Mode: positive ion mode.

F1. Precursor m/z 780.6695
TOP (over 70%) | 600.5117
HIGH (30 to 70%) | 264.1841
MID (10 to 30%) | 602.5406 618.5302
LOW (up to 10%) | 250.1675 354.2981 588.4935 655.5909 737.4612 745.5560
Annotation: Ion formula C47H90NO7+; adduct and structure open. A better scan would help confirm this. Much of the strong signal is not assigned to this ion. RT 1438 s.

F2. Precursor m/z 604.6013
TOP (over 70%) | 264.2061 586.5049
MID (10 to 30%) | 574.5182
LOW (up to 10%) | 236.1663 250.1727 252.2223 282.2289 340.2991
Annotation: Best ion formula, uncertain: C40H78NO2+. A better scan would help confirm this. Much of the strong signal is not assigned to this ion. RT 1466 s.

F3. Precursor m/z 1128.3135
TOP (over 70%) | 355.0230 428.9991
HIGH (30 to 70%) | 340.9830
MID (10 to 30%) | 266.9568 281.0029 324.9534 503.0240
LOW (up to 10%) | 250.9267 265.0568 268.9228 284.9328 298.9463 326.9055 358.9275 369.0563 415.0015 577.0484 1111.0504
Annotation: Likely siloxane background ion. A better scan would help confirm this. RT 1522 s.

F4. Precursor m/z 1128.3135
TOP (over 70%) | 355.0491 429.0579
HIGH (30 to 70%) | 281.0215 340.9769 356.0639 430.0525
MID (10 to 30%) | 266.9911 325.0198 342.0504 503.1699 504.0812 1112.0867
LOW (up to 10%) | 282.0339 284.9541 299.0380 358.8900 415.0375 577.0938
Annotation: Likely siloxane background ion. A better scan would help confirm this. RT 1521 s.

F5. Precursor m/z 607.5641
TOP (over 70%) | 607.5657 [precursor]
HIGH (30 to 70%) | 95.0853 [C7H11+] 109.1010 [C8H13+]
MID (10 to 30%) | 97.1009 [C7H13+] 111.1166 [C8H15+] 123.1167 [C9H15+] 267.2682 [C18H35O+]
LOW (up to 10%) | 99.0801 125.1327 [C9H17+] 137.1324 [C10H17+] 151.1480 [C11H19+] 165.1643 [C12H21+] 179.1799 193.1942 249.2581 [C18H33+] 439.2035 495.2653
Annotation: Ion formula C39H75O4+; adduct and structure open. Likely class: Glycerolipids. RT 1501 s.

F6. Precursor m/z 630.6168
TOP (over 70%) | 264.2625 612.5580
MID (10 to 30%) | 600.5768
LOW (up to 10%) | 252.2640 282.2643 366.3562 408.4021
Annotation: Best ion formula, uncertain: C42H80NO2+. Much of the strong signal is not assigned to this ion. RT 1461 s.

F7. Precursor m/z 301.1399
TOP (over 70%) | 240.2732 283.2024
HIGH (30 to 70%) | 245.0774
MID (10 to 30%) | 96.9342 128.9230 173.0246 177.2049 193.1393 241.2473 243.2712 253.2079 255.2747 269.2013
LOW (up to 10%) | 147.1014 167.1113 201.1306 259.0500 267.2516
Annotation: Best ion formula, uncertain: C16H22NaO4+. RT 1469 s.

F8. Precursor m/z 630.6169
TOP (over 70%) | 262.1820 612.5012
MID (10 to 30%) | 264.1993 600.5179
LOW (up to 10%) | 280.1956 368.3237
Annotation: Ion formula C42H80NO2+; adduct and structure open. A better scan would help confirm this. Much of the strong signal is not assigned to this ion. RT 1473 s.

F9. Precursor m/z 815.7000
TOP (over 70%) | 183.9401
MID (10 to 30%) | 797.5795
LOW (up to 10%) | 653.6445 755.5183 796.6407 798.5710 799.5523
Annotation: Best ion formula, uncertain: C47H96N2O6P+. A better scan would help confirm this. Much of the strong signal is not assigned to this ion. RT 1480 s.

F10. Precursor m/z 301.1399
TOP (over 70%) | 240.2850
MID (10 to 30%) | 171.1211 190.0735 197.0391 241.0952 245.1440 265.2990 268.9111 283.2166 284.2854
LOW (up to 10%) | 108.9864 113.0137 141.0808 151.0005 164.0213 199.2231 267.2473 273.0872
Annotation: Best ion formula, uncertain: C16H22NaO4+. A better scan would help confirm this. RT 1518 s.

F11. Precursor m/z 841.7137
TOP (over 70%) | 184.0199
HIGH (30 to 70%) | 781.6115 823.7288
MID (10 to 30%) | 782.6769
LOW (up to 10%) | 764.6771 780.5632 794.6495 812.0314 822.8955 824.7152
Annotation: Best ion formula, uncertain: C49H98N2O6P+. A better scan would help confirm this. RT 1461 s.

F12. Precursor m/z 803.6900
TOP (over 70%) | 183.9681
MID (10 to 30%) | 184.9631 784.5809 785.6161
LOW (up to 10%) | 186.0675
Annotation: Best ion formula, uncertain: C46H94N2O6P+. The selected precursor is its M+2 isotope peak. RT 1431 s.

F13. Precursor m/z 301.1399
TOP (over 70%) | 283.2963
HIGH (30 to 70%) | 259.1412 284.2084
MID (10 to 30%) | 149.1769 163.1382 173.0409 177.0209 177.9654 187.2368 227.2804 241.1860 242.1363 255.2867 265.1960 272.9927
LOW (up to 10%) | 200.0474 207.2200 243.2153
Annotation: Ion formula C16H22NaO4+; adduct and structure open. Another ion of the same compound would help confirm this. RT 1445 s.

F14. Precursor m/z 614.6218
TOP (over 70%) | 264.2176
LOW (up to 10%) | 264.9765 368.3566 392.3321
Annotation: Ion formula C42H80NO+; adduct and structure open. A better scan would help confirm this. Much of the strong signal is not assigned to this ion. RT 1517 s.

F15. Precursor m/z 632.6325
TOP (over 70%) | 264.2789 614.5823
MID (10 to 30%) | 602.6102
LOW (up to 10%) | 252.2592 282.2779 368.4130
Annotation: Best ion formula, uncertain: C42H82NO2+. A better scan would help confirm this. Much of the strong signal is not assigned to this ion. RT 1515 s.

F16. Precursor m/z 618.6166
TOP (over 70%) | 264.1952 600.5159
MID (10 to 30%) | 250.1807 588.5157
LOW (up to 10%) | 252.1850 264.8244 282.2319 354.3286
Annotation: Ion formula C41H80NO2+; adduct and structure open. A better scan would help confirm this. Much of the strong signal is not assigned to this ion. RT 1491 s.

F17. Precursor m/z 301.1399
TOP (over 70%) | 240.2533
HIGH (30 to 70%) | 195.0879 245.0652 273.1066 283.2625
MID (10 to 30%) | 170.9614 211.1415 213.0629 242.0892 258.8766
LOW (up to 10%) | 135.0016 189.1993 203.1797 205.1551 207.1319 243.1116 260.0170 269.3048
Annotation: Best ion formula, uncertain: C16H22NaO4+. A better scan would help confirm this. RT 1488 s.

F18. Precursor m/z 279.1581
TOP (over 70%) | 149.0232 [C8H5O3+]
Annotation: Likely formula C16H22O4 ([M+H]+, ion C16H23O4+). Likely class: Benzene and substituted derivatives. RT 1502 s.
Ranked candidates for C16H22O4 [M+H]+: Octyl hydrogen phthalate, CCCCCCCCOC(=O)c1ccccc1C(=O)O: 26%; Dibutyl phthalate, CCCCOC(=O)c1ccccc1C(=O)OCCCC: 8%; Diisobutyl phthalate, CC(C)COC(=O)c1ccccc1C(=O)OCC(C)C: 7%; something else: 59%

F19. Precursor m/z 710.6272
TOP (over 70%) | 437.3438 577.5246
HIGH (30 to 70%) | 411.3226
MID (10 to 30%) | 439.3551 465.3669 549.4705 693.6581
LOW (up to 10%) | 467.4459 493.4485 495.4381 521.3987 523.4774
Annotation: Ion formula C43H84NO6+; adduct and structure open. A better scan would help confirm this. Much of the strong signal is not assigned to this ion. RT 1519 s.

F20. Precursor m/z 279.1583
TOP (over 70%) | 149.0231 [C8H5O3+]
Annotation: Likely formula C16H22O4 ([M+H]+, ion C16H23O4+). Likely class: Benzene and substituted derivatives. RT 1476 s.
Ranked candidates for C16H22O4 [M+H]+: Dibutyl phthalate, CCCCOC(=O)c1ccccc1C(=O)OCCCC: 27%; Diisobutyl phthalate, CC(C)COC(=O)c1ccccc1C(=O)OCC(C)C: 6%; Octyl hydrogen phthalate, CCCCCCCCOC(=O)c1ccccc1C(=O)O: 5%; something else: 62%

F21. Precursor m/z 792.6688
TOP (over 70%) | 264.2683 [C18H34N+]
MID (10 to 30%) | 252.2684 [C17H34N+] 282.2790 [C18H36NO+]
LOW (up to 10%) | 612.6076 614.6229 [C42H80NO+] 630.6182 667.6189
Annotation: Likely the lipid HexCer 42:2;O2 (C48H91NO8, [M+H-H2O]+). RT 1408 s.

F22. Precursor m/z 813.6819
TOP (over 70%) | 183.9924 [C7H5O4P+•]
MID (10 to 30%) | 795.6777
LOW (up to 10%) | 753.6077 783.7834 784.6884 794.9602 796.5485
Annotation: Tentatively the lipid SM 42:2;O2 (C47H93N2O6P, [M+H]+). RT 1433 s.

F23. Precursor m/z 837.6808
TOP (over 70%) | 654.6150
HIGH (30 to 70%) | 778.6075 [C44H86NNaO6P+]
MID (10 to 30%) | 146.9817 [C2H5NaO4P+]
LOW (up to 10%) | 614.6226 632.6342 837.6800 [precursor]
Annotation: Likely the lipid SM 42:1;O2 (C47H95N2O6P, [M+Na]+). RT 1446 s.

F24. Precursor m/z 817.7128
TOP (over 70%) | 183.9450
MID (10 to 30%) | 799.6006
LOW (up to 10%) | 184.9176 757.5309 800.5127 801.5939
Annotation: Best ion formula, uncertain: C47H98N2O6P+. A better scan would help confirm this. Much of the strong signal is not assigned to this ion. RT 1479 s.

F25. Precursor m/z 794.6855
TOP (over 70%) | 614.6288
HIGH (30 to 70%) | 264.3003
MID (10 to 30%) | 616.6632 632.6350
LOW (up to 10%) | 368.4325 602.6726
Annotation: Best ion formula, uncertain: C48H92NO7+. RT 1464 s.

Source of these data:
Source: Homo sapiens
Mass spectrometer: LTQ Velos ETD
Material: blood plasma
Method: LC-MS/MS lipidomics positive mode
Clinical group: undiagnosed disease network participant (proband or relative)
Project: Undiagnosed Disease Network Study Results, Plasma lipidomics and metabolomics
